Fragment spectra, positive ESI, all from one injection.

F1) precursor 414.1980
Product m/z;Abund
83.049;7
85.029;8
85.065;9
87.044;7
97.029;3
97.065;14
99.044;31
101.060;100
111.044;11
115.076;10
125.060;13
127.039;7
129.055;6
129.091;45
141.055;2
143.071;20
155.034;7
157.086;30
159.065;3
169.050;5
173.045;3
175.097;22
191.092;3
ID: C16H32NO11+; most likely C16H28O11 as [M+NH4]+. No structure assigned. Eluted at 147 s.
Peak formulas, by exact mass: 83.049 C5H7O+; 85.029 C4H5O2+; 85.065 C5H9O+; 87.044 C4H7O2+; 97.065 C6H9O+; 99.044 C5H7O2+; 101.060 C5H9O2+; 111.044 C6H7O2+; 115.076 C6H11O2+; 125.060 C7H9O2+; 127.039 C6H7O3+; 129.055 C6H9O3+; 129.091 C7H13O2+; 143.071 C7H11O3+; 155.034 C7H7O4+; 157.086 C8H13O3+; 169.050 C8H9O4+; 175.097 C8H15O4+

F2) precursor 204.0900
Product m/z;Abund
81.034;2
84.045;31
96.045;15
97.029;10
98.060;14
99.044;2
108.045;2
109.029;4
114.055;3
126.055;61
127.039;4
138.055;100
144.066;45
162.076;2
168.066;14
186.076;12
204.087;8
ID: By mass alone: 138.055 C7H8NO2+, 98.060 C5H8NO+, 96.045 C5H6NO+, 84.045 C4H6NO+. Possible markers: 84.045 (glutamate or glutamine fragment). Eluted at 51 s.

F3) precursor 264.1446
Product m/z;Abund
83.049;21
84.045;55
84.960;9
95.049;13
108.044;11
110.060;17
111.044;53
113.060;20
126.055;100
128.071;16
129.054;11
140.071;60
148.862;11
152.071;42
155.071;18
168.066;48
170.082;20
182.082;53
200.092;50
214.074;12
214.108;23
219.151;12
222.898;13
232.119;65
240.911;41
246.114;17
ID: C11H22NO6+; most likely C11H21NO6 as [M+H]+. No structure assigned. Eluted at 130 s.
Peak formulas, by exact mass: 83.049 C5H7O+; 84.045 C4H6NO+; 95.049 C6H7O+; 108.044 C6H6NO+; 110.060 C6H8NO+; 111.044 C6H7O2+; 113.060 C6H9O2+; 126.055 C6H8NO2+; 128.071 C6H10NO2+; 129.054 C6H9O3+; 140.071 C7H10NO2+; 152.071 C8H10NO2+; 155.071 C8H11O3+; 168.066 C8H10NO3+ loss of C3H12O3; 170.082 C8H12NO3+ loss of C3H10O3; 182.082 C9H12NO3+ loss of C2H10O3; 200.092 C9H14NO4+ loss of C2H8O2; 214.108 C10H16NO4+ loss of CH6O2; 232.119 C10H18NO5+ loss of CH4O

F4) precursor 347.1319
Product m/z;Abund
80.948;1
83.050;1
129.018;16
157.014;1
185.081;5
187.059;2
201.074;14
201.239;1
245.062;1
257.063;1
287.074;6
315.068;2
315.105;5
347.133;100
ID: C13H24NaO9+; most likely C13H24O9 as [M+Na]+. No structure assigned. Eluted at 71 s.
Peak formulas, by exact mass: 83.050 C5H7O+; 129.018 C5H5O4+; 157.014 C6H5O5+; 185.081 C9H13O4+; 187.059 C6H12NaO5+; 201.074 C7H14NaO5+; 257.063 C9H14NaO7+ loss of C4H10O2; 287.074 C10H16NaO8+ loss of C3H8O; 315.105 C12H20NaO8+ loss of CH4O; 347.133 C13H24NaO9+ (precursor)

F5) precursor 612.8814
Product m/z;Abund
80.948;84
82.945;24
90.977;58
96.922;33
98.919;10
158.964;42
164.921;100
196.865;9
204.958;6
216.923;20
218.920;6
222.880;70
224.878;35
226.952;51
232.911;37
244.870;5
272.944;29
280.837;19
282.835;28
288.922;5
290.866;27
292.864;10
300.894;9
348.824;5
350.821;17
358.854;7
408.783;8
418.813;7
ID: Likely inorganic or metal-containing ion. Eluted at 36 s.

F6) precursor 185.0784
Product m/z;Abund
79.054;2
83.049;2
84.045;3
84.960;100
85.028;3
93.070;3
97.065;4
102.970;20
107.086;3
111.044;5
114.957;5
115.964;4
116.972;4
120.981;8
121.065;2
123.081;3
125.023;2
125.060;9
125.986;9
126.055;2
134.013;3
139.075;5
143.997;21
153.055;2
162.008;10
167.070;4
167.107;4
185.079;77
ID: Likely inorganic or metal-containing ion. This scan alone may not settle the call. Eluted at 75 s.

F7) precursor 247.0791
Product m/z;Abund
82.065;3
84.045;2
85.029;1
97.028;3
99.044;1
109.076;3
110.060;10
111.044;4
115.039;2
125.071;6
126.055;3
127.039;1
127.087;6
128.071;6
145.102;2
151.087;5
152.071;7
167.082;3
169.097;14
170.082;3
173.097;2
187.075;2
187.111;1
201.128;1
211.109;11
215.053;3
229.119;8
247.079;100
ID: Ion formula probably C8H16NaO7+. Eluted at 50 s.

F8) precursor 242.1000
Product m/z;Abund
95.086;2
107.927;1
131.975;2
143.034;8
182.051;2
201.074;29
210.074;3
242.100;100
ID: Ion formula probably C9H17NNaO5+. Eluted at 71 s.
Peak formulas, by exact mass: 95.086 C7H11+; 143.034 C6H7O4+ loss of C3H10NNaO; 201.074 C7H14NaO5+ loss of C2H3N; 210.074 C8H13NNaO4+ loss of CH4O; 242.100 C9H17NNaO5+ (precursor)

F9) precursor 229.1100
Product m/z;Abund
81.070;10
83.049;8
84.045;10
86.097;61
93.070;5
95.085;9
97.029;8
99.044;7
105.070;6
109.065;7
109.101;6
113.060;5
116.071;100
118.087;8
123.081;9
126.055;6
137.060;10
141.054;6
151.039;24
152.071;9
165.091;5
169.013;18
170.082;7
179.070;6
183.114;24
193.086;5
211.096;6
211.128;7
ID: By mass alone: 123.081 C8H11O+, 109.101 C8H13+, 109.065 C7H9O+, 105.070 C8H9+, 95.085 C7H11+, 93.070 C7H9+, 86.097 C5H12N+, 84.045 C4H6NO+, 83.049 C5H7O+, 81.070 C6H9+. Possible markers: 86.097 (leucine or isoleucine immonium). Eluted at 146 s.

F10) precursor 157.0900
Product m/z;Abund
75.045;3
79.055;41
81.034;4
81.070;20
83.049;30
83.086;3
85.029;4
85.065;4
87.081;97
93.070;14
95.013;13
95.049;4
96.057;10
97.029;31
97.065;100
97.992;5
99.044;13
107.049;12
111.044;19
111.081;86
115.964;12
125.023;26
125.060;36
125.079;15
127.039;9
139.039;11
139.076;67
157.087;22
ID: No confident match or formula. Eluted at 160 s.

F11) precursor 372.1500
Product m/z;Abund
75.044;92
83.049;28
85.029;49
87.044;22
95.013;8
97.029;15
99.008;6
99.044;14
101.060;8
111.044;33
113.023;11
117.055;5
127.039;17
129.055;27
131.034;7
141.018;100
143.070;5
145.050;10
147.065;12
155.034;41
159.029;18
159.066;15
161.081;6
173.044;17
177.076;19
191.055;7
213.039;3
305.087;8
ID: Tentatively COC1OC(C(=O)O)C(OC2OC(C)C(O)C(O)C2O)C(O)C1O or a related isomer (C13H22O11, [M+NH4]+). Class: Organooxygen compounds. Eluted at 59 s.
Peak formulas, by exact mass: 75.044 C3H7O2+; 83.049 C5H7O+; 85.029 C4H5O2+; 87.044 C4H7O2+; 95.013 C5H3O2+; 97.029 C5H5O2+; 99.008 C4H3O3+; 99.044 C5H7O2+; 101.060 C5H9O2+; 111.044 C6H7O2+; 113.023 C5H5O3+; 117.055 C5H9O3+; 127.039 C6H7O3+; 129.055 C6H9O3+; 131.034 C5H7O4+; 141.018 C6H5O4+; 143.070 C7H11O3+; 145.050 C6H9O4+; 147.065 C6H11O4+; 155.034 C7H7O4+; 159.029 C6H7O5+; 159.066 C7H11O4+; 161.081 C7H13O4+; 173.044 C7H9O5+; 177.076 C7H13O5+; 191.055 C7H11O6+; 305.087 C12H17O9+ loss of CH9NO2

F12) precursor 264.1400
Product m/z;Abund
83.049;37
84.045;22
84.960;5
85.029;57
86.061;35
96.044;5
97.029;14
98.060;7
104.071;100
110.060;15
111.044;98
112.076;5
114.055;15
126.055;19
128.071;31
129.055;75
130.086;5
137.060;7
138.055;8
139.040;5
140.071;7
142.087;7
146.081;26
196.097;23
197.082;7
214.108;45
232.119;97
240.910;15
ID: By mass alone: 112.076 C6H10NO+, 110.060 C6H8NO+, 98.060 C5H8NO+, 96.044 C5H6NO+, 86.061 C4H8NO+, 84.045 C4H6NO+, 83.049 C5H7O+. Possible markers: 84.045 (glutamate or glutamine fragment). Eluted at 63 s.

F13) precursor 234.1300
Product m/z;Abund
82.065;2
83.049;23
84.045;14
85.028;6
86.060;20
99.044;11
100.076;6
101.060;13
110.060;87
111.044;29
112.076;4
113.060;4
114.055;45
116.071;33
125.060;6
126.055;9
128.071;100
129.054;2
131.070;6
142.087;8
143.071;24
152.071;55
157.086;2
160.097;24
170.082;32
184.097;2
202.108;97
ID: Unassigned. Eluted at 154 s.

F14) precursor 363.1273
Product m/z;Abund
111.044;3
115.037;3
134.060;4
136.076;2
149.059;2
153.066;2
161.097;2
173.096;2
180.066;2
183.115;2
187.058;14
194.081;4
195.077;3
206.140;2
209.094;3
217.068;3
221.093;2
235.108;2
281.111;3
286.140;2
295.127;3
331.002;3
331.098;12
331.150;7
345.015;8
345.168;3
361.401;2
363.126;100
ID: Precursor loses C6H10O4 to 217.068. By mass alone: 153.066 C7H9N2O2+, 136.076 C8H10NO+, 111.044 C6H7O2+. Eluted at 41 s.

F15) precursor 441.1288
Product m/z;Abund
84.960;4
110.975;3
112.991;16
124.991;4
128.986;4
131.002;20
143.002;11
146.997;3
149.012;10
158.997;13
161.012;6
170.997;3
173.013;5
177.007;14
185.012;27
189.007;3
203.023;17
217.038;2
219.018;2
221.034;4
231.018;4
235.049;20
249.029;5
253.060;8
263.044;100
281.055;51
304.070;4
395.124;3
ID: Likely metal adduct ion. Eluted at 57 s.

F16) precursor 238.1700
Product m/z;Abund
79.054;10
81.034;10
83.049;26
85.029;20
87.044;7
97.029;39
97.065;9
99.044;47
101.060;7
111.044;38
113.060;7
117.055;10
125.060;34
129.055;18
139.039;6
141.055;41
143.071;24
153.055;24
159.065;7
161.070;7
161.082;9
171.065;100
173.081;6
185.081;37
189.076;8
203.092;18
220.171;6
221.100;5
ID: Not annotated. Eluted at 71 s.

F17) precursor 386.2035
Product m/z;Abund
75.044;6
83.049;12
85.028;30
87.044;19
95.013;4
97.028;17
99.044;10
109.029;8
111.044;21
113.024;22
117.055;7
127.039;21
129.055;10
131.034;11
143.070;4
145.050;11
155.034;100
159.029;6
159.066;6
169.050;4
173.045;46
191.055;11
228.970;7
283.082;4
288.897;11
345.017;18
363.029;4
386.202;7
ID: By mass alone: 173.045 C7H9O5+, 159.029 C6H7O5+, 155.034 C7H7O4+, 145.050 C6H9O4+, 129.055 C6H9O3+, 127.039 C6H7O3+, 117.055 C5H9O3+, 113.024 C5H5O3+, 111.044 C6H7O2+, 109.029 C6H5O2+, 99.044 C5H7O2+, 97.028 C5H5O2+, 87.044 C4H7O2+, 85.028 C4H5O2+, 83.049 C5H7O+, 75.044 C3H7O2+. Eluted at 42 s.

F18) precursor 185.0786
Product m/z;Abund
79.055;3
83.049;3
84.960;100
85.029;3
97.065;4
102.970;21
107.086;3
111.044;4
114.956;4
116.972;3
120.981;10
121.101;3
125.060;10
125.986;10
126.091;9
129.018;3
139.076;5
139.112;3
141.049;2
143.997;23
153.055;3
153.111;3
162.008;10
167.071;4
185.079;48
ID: Ion formula probably C7H14NaO4+. The call may need more than this one scan. Some main peaks are unassigned, so the spectrum may be mixed. Eluted at 129 s.

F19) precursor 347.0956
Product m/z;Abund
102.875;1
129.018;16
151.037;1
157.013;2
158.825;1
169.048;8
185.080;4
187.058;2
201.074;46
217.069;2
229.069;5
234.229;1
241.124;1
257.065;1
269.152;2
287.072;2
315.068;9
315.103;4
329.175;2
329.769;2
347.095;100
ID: Ion formula probably C12H20NaO10+. Eluted at 65 s.
Peak formulas, by exact mass: 129.018 C5H5O4+; 157.013 C6H5O5+; 169.048 C6H10NaO4+; 185.080 C9H13O4+; 187.058 C6H12NaO5+; 201.074 C7H14NaO5+; 229.069 C8H14NaO6+; 315.068 C11H16NaO9+ loss of CH4O; 347.095 C12H20NaO10+ (precursor)

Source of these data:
Species named by the depositors: Coral reef
Study design: Exudates released by coral reef primary producers (two corals and three algal types) from Mo'orea were profiled by untargeted LC-MS/MS in incubation experiments. The design compares producer incubations with control seawater aquaria, in day and night incubations.
Material: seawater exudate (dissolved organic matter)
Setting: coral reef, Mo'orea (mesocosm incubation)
Project: IIN - Coral Reef Metabolites Moorea
Keywords: GNPS, iin, coral reef, Moorea
